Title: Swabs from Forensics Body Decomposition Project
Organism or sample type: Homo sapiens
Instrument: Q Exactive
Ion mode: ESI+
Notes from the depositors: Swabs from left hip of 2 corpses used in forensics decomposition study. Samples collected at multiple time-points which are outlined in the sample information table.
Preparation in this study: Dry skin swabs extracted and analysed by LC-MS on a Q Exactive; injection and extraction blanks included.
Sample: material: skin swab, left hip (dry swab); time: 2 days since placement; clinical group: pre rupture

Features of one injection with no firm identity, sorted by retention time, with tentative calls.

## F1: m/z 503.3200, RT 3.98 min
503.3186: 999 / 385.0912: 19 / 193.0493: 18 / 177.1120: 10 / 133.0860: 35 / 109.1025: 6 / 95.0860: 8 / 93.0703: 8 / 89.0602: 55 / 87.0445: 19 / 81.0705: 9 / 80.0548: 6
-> Ion formula probably C24H48NaO9+. Another ion of the same compound would help confirm this.
Peak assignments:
- 503.3186: precursor
- 193.0493: C10H9O4+
- 109.1025: C8H13+
- 95.0860: C7H11+
- 93.0703: C7H9+
- 89.0602: C4H9O2+
- 87.0445: C4H7O2+
- 81.0705: C6H9+

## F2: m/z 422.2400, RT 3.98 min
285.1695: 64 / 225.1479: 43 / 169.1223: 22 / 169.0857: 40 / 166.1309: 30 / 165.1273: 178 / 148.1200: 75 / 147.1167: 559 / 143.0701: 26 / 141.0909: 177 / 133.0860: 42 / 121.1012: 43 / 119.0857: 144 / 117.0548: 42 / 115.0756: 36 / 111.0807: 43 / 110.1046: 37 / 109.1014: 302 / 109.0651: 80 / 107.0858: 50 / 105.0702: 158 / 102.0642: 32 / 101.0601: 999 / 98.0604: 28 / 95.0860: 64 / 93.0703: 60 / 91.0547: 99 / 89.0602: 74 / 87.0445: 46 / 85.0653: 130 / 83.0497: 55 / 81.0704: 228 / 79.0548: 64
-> C19H36NO9+; most likely C19H32O9 as [M+NH4]+. No structure assigned. This scan alone may not settle the call.
Peak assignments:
- 285.1695: C15H25O5+ (C4H11NO4 lost)
- 225.1479: C13H21O3+ (C6H15NO6 lost)
- 169.0857: C9H13O3+
- 165.1273: C11H17O+
- 147.1167: C11H15+
- 141.0909: C8H13O2+
- 121.1012: C9H13+
- 119.0857: C9H11+
- 117.0548: C5H9O3+
- 111.0807: C7H11O+
- 109.1014: C8H13+
- 109.0651: C7H9O+
- 107.0858: C8H11+
- 105.0702: C8H9+
- 101.0601: C5H9O2+
- 95.0860: C7H11+
- 93.0703: C7H9+
- 91.0547: C7H7+
- 89.0602: C4H9O2+
- 87.0445: C4H7O2+
- 85.0653: C5H9O+
- 83.0497: C5H7O+
- 81.0704: C6H9+
- 79.0548: C6H7+

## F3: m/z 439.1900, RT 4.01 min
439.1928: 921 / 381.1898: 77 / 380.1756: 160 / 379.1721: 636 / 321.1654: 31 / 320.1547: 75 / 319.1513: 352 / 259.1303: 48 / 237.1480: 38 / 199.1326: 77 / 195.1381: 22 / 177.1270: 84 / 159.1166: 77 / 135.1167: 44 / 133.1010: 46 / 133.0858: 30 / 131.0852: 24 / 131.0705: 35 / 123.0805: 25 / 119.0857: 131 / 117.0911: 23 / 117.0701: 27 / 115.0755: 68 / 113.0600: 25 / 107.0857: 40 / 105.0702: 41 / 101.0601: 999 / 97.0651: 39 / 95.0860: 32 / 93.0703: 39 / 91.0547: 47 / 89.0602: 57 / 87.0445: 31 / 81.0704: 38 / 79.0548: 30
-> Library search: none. Formula: undetermined. By mass alone: 159.1166 C12H15+, 119.0857 C9H11+, 89.0602 C4H9O2+.
